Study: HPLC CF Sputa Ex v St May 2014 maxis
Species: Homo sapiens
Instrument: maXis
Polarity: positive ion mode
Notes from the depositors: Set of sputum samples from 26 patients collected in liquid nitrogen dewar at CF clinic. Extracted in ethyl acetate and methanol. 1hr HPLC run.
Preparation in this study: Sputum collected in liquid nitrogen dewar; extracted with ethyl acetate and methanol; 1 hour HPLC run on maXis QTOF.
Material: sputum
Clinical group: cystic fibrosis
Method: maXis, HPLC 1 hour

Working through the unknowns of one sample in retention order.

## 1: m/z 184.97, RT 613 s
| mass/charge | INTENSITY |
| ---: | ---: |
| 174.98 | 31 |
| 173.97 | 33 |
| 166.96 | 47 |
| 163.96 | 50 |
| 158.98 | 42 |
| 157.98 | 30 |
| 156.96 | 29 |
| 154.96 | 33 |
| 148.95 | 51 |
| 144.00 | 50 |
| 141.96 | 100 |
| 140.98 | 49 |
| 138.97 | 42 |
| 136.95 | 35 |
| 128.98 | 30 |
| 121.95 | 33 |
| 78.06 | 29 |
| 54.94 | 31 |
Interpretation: Reads as inorganic or metal-containing ion. (p = 0.65)

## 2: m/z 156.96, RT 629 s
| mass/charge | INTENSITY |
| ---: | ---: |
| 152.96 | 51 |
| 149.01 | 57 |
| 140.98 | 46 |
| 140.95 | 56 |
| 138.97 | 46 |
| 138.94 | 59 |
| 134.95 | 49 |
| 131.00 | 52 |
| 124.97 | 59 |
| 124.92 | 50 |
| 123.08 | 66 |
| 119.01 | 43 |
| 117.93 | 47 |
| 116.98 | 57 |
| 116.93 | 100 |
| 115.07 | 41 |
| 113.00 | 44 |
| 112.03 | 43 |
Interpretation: Reads as inorganic or metal-containing ion. (p = 0.65)

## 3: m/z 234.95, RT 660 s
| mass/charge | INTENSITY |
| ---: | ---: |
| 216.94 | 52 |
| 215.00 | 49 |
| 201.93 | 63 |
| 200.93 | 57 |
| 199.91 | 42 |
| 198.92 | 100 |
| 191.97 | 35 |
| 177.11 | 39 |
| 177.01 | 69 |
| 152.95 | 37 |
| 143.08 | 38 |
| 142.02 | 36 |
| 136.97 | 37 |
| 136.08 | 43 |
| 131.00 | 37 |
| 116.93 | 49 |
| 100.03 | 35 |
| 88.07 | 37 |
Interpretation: Reads as inorganic or metal-containing ion. (p = 0.65)

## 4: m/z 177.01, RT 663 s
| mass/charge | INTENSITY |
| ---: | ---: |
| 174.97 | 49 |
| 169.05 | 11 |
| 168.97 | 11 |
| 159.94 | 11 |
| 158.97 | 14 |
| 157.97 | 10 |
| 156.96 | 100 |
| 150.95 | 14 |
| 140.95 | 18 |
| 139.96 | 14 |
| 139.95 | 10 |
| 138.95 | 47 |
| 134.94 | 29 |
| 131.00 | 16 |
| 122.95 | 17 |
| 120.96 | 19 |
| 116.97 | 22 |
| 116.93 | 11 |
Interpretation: Reads as inorganic or metal-containing ion. (p = 0.65)

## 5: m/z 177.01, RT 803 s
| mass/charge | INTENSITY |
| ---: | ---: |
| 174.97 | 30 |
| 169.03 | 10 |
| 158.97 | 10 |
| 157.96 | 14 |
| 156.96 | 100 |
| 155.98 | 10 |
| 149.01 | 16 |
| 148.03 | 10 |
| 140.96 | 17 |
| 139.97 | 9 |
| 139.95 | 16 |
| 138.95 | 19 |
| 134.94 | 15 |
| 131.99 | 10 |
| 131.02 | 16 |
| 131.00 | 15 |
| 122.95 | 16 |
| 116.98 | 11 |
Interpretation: Reads as inorganic or metal-containing ion. (p = 0.65)

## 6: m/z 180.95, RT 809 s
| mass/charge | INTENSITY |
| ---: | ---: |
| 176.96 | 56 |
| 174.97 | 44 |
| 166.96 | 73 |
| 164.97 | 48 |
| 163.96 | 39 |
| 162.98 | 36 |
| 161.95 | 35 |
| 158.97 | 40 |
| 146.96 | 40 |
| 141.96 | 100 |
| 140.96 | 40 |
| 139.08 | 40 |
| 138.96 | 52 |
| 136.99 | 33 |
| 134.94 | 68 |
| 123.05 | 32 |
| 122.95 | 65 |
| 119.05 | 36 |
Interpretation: Reads as inorganic or metal-containing ion. (p = 0.65)

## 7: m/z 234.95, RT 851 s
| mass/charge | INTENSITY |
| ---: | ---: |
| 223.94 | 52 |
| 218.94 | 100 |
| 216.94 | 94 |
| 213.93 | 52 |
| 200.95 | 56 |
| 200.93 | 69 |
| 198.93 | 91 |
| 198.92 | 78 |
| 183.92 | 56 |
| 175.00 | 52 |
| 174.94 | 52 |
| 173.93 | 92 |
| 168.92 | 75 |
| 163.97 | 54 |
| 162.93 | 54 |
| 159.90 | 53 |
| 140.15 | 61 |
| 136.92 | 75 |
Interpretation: Reads as inorganic or metal-containing ion. (p = 0.65)

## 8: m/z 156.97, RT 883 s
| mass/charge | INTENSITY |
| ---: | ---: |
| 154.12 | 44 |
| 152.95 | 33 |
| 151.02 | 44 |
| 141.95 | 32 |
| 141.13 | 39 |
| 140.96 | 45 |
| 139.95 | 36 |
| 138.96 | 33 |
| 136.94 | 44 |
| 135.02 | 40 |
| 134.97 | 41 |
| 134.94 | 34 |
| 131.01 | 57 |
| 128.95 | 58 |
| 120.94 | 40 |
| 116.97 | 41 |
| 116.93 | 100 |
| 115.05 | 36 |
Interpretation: Reads as inorganic or metal-containing ion. (p = 0.65)

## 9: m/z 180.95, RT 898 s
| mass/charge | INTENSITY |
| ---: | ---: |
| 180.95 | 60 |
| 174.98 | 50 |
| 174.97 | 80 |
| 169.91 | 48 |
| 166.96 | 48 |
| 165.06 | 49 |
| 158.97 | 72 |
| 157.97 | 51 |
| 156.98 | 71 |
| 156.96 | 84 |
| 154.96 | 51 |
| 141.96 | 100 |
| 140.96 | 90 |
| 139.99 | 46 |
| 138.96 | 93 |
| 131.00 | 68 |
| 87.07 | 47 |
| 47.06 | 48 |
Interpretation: Reads as inorganic or metal-containing ion. (p = 0.65)

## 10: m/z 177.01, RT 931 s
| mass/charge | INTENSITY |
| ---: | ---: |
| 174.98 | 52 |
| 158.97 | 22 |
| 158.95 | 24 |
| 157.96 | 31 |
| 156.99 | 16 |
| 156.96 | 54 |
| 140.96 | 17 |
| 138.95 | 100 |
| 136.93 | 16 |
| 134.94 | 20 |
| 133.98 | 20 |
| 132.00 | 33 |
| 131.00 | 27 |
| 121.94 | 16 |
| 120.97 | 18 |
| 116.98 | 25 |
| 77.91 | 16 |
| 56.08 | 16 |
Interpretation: Reads as inorganic or metal-containing ion. (p = 0.65)

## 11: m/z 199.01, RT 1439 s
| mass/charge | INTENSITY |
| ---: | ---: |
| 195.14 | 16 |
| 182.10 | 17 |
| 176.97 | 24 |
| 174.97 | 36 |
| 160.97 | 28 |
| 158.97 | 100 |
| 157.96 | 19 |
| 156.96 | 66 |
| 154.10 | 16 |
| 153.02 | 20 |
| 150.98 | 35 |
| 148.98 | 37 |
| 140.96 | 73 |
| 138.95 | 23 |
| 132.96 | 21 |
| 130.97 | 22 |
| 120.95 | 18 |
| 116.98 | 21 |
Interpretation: Reads as inorganic or metal-containing ion. (p = 0.65)

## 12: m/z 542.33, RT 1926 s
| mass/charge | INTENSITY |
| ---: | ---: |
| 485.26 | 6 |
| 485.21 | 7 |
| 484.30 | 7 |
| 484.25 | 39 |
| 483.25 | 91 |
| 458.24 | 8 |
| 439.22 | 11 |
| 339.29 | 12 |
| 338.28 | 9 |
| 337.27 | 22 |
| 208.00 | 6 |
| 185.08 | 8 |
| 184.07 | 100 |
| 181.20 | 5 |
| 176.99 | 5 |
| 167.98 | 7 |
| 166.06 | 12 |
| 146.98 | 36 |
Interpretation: Tentative composition C26H50NNaO7P+. This scan alone may not settle the call. (p = 0.75)

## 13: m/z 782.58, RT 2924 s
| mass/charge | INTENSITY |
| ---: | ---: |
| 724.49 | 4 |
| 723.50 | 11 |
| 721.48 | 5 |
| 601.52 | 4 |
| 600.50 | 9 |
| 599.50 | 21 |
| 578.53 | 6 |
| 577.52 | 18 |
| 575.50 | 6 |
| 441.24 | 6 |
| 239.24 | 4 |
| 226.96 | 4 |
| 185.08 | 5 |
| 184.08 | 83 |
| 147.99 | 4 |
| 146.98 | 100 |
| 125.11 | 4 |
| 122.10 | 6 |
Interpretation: Tentative composition C44H81NO8P+.

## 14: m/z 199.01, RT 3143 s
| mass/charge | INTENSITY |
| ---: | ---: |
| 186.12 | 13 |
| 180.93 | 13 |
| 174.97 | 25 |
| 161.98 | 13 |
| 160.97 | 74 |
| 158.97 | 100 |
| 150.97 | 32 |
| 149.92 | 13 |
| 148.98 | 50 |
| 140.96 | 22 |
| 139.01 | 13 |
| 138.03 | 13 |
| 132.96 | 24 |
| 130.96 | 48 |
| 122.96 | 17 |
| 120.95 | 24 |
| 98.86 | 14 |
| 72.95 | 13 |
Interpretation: Reads as inorganic or metal-containing ion. (p = 0.65)

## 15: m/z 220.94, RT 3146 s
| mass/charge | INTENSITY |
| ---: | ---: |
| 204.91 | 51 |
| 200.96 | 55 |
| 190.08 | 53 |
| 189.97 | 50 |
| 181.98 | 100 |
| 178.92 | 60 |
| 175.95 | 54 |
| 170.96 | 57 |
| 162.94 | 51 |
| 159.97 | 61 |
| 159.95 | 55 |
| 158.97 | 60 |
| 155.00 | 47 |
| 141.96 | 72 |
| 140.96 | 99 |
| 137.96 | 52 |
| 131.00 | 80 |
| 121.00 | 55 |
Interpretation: Reads as inorganic or metal-containing ion. (p = 0.65)

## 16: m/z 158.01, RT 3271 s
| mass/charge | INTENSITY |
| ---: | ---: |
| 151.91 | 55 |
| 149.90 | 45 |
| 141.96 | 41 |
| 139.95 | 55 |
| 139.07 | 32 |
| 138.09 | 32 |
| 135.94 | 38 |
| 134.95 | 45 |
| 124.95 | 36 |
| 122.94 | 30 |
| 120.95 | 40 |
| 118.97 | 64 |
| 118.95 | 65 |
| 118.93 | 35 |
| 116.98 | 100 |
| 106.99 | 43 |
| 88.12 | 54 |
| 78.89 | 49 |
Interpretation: Reads as inorganic or metal-containing ion. (p = 0.65)
